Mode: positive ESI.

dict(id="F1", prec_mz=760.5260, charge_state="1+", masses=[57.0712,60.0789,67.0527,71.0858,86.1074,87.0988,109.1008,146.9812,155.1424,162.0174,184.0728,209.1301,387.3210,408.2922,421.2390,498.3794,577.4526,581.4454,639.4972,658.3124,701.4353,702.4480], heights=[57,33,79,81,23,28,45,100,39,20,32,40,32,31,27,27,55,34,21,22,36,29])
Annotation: Fragments with one fitting formula: 109.1008 C8H13+, 71.0858 C5H11+. Retention time: 10.8 min.

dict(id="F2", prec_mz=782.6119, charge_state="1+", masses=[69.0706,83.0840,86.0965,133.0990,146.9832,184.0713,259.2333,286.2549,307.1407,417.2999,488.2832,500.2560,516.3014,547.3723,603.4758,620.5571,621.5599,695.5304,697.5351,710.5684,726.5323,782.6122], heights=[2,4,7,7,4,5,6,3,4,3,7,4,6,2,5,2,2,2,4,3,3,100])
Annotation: Mass differences fit C6H10O5 to 620.5571. Fragments with one fitting formula: 86.0965 C5H12N+, 69.0706 C5H9+. Retention time: 11.1 min.

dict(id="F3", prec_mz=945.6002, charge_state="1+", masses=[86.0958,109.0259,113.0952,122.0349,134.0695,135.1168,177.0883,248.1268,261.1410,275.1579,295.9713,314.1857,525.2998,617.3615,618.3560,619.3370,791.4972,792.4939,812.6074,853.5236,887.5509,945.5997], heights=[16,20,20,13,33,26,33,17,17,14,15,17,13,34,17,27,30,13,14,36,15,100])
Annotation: Fragments with one fitting formula: 135.1168 C10H15+, 86.0958 C5H12N+. Commonly read as 86.0958 (leucine or isoleucine immonium), though other structures fit. Retention time: 11.2 min.

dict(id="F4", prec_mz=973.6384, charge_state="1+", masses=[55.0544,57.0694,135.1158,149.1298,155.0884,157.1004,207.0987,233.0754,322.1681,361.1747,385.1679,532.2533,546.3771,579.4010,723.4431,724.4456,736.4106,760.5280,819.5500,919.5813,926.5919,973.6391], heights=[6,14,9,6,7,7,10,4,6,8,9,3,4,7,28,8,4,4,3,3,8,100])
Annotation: Fragments with one fitting formula: 157.1004 C12H13+, 57.0694 C4H9+, 55.0544 C4H7+. Retention time: 11.2 min.

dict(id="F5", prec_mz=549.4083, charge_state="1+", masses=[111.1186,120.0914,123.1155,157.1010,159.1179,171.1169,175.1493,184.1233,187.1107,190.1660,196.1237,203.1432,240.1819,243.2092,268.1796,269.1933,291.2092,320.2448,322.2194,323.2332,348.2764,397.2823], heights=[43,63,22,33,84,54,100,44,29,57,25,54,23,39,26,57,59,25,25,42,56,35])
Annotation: Fragments with one fitting formula: 171.1169 C13H15+, 157.1010 C12H13+. Retention time: 11.4 min.

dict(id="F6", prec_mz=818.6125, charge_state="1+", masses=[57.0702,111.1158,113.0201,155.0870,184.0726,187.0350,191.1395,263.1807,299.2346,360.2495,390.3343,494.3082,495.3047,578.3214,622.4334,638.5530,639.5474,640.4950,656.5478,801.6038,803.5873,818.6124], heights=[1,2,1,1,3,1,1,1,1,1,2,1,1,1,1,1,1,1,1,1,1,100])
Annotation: Fragments with one fitting formula: 57.0702 C4H9+. Retention time: 11.4 min.

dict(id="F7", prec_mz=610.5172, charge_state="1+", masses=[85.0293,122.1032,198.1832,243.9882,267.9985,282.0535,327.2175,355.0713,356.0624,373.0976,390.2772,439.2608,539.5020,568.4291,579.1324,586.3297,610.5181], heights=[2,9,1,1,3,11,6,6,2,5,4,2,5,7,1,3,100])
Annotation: Ion formula probably C38H69NNaO3+. Another ion of the same compound would help confirm this. Retention time: 11.6 min.

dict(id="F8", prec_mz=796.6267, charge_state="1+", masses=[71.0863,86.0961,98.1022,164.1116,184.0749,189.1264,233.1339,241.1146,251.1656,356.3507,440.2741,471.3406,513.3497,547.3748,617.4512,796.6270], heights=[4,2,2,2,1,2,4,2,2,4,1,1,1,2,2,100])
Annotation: Fragments with one fitting formula: 86.0961 C5H12N+, 71.0863 C5H11+. Retention time: 11.7 min.

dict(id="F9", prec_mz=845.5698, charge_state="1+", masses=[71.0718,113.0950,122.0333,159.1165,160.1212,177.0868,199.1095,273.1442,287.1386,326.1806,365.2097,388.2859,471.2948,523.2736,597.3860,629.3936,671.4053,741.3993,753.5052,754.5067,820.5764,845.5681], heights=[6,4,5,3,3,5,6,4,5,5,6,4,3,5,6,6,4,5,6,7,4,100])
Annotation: Mass differences fit C3H9NO2 to 754.5067. Fragments with one fitting formula: 159.1165 C12H15+. Retention time: 11.8 min.

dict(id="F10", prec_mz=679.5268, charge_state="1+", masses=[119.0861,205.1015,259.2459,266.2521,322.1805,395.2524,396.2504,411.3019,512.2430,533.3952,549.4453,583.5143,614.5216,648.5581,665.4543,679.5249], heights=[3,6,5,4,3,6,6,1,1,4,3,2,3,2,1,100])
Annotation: Fragments with one fitting formula: 119.0861 C9H11+. Candidate ion formulas, none certain: C39H71N2O7+, score 0.08. Retention time: 12.1 min.

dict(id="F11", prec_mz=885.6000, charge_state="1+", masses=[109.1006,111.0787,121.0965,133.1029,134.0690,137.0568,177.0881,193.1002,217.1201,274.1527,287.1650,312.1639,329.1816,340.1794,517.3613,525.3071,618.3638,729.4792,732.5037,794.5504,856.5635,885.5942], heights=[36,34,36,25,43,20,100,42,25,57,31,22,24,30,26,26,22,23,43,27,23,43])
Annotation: Fragments with one fitting formula: 121.0965 C4H13N2O2+, 109.1006 C8H13+. Retention time: 12.4 min.

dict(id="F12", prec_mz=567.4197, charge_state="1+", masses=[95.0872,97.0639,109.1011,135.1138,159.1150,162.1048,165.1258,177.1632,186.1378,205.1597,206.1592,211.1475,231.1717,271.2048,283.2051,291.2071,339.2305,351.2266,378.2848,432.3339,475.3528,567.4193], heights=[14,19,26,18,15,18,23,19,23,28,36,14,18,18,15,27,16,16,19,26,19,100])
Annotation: Fragments with one fitting formula: 109.1011 C8H13+. Retention time: 12.6 min.

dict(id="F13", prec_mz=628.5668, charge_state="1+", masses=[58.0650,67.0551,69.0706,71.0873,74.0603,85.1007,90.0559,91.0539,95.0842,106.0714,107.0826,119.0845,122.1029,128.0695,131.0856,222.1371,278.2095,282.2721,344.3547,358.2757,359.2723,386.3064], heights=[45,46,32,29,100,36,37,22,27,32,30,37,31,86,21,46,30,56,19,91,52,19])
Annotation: Fragments with one fitting formula: 131.0856 C10H11+, 91.0539 C7H7+, 85.1007 C6H13+, 74.0603 C3H8NO+, 69.0706 C5H9+, 67.0551 C5H7+, 58.0650 C3H8N+. Commonly read as 91.0539 (benzyl or tropylium), though other structures fit. Retention time: 12.9 min.

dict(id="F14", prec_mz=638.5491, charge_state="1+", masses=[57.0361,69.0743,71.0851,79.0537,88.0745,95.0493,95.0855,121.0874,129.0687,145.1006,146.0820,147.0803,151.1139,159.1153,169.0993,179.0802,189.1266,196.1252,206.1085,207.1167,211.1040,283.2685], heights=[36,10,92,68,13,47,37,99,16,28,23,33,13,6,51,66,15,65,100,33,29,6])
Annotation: Fragments with one fitting formula: 146.0820 C6H12NO3+, 145.1006 C11H13+, 95.0855 C7H11+, 95.0493 C6H7O+, 79.0537 C6H7+, 71.0851 C5H11+. Retention time: 12.9 min.

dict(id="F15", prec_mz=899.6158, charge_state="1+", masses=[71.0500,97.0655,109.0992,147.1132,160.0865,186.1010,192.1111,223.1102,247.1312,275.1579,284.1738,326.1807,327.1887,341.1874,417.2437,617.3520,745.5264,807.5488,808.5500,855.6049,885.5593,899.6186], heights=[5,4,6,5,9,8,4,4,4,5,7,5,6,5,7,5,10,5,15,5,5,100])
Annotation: Mass differences fit C3H9NO2 to 808.5500. Fragments with one fitting formula: 160.0865 C9H10N3+, 97.0655 C6H9O+, 71.0500 C4H7O+. Retention time: 13.0 min.

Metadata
Sample origin: Tunicata
MS platform: 6545 Q-TOF LC/MS
Study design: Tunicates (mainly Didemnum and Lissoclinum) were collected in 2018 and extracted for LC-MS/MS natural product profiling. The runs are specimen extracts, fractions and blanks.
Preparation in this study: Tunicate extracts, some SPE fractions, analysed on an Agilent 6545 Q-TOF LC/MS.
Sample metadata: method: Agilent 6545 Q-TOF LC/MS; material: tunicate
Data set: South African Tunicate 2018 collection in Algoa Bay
